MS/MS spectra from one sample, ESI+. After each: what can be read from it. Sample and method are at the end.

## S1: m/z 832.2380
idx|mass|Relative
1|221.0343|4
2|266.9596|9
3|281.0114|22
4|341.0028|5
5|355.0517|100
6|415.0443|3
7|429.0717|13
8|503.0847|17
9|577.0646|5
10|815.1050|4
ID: Likely siloxane background ion. This scan alone may not settle the call. Eluted at 3863 s.

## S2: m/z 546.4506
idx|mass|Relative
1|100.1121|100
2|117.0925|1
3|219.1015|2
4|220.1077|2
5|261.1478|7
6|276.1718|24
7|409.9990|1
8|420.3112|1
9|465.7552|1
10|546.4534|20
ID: Tentative composition C34H60NO4+. This scan alone may not settle the call. Eluted at 3874 s.
Peak assignments: 546.4534 = precursor | 276.1718 = C17H24O3+• | 261.1478 = C16H21O3+ | 100.1121 = C6H14N+

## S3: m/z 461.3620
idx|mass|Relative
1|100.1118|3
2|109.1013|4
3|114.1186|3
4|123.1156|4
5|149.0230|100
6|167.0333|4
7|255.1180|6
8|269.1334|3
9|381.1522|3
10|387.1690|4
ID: Likely formula C29H48O4 ([M+H]+, ion C29H49O4+). Class: Benzene and substituted derivatives. Eluted at 3874 s.
Possible structures for C29H48O4 [M+H]+ (probability): 1-O-decyl 2-O-undecyl benzene-1,2-dicarboxylate, CCCCCCCCCCCOC(=O)c1ccccc1C(=O)OCCCCCCCCCC, p=0.16 | 2-henicosoxycarbonylbenzoic acid, CCCCCCCCCCCCCCCCCCCCCOC(=O)c1ccccc1C(=O)O, p=0.10 | 2-O-heptan-2-yl 1-O-tetradecyl benzene-1,2-dicarboxylate, CCCCCCCCCCCCCCOC(=O)c1ccccc1C(=O)OC(C)CCCCC, p=0.03 | something else, p=0.71
Peak assignments: 167.0333 = C8H7O4+ | 149.0230 = C8H5O3+

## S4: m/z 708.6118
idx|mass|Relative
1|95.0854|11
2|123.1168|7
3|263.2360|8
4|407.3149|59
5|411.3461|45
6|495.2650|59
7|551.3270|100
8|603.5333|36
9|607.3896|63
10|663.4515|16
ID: Ion formula C43H82NO6+; adduct and structure open. Much of the strong signal is not assigned to this ion. Eluted at 3889 s.

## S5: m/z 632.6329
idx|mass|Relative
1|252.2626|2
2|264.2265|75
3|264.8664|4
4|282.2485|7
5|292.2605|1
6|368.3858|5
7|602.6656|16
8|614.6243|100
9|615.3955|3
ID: Tentative composition C42H82NO2+. Eluted at 3890 s.
Peak assignments: 614.6243 = C42H80NO+ (loss of H2O)

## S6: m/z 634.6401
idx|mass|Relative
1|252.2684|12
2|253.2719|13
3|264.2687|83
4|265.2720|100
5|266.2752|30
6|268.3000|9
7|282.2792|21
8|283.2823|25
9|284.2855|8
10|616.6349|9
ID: Tentative composition C42H82NO2+. The selected precursor is its M+2 isotope peak. Eluted at 3895 s.

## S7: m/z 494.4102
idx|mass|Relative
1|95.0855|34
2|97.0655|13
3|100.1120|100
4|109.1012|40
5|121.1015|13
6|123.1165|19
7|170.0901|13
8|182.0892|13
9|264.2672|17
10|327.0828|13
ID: Fragments with one fitting formula: 123.1165 C9H15+, 121.1015 C9H13+, 109.1012 C8H13+, 100.1120 C6H14N+, 95.0855 C7H11+. Formula candidates: C32H52N3O+ (52% of fragment height). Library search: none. Eluted at 3904 s.

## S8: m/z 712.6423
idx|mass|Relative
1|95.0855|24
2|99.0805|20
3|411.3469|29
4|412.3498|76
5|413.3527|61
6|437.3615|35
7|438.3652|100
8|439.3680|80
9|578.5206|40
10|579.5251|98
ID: Tentative composition C43H86NO6+. Eluted at 3937 s.

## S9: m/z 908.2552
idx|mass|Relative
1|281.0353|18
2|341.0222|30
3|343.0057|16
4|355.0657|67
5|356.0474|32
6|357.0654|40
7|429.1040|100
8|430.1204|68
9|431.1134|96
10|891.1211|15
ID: Likely siloxane background ion. This scan alone may not settle the call. Eluted at 3949 s.

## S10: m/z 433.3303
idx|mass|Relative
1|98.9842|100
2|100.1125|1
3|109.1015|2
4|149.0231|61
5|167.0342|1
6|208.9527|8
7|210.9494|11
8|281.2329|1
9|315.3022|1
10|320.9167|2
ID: Tentative composition C27H45O4+. Much of the strong signal is not assigned to this ion. Eluted at 3967 s.

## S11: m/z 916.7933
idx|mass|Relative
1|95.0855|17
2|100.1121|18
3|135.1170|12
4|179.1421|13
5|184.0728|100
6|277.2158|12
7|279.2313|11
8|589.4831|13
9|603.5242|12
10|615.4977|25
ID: Fragments with one fitting formula: 135.1170 C10H15+, 100.1121 C6H14N+, 95.0855 C7H11+. No confident formula. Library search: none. Eluted at 3968 s.

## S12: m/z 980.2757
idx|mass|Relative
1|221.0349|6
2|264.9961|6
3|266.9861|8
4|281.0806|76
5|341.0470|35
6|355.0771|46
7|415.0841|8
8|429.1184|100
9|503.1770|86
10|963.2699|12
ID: Likely siloxane background ion. This scan alone may not settle the call. Eluted at 4013 s.

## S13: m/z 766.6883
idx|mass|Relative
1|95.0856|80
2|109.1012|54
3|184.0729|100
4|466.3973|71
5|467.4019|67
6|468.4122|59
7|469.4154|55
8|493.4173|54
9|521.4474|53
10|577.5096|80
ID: Fragments with one fitting formula: 109.1012 C8H13+, 95.0856 C7H11+. No confident formula. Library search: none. Eluted at 4023 s.

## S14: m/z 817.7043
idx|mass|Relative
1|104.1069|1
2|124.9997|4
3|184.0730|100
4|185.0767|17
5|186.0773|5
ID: Tentative composition C47H96N2O6P+. The selected precursor is its M+2 isotope peak. Eluted at 4029 s.

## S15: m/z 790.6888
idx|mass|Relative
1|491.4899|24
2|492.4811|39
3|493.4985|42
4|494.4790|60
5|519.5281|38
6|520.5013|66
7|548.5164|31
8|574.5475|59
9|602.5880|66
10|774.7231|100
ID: Ion formula C49H92NO6+; adduct and structure open. This scan alone may not settle the call. Eluted at 4031 s.

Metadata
Organism: Mus musculus
Instrument: LTQ Orbitrap Velos Pro
This injection: method: lipidomics LC-MS/MS positive mode, LTQ Orbitrap Velos Pro; time: 1 days; material: lung
Project: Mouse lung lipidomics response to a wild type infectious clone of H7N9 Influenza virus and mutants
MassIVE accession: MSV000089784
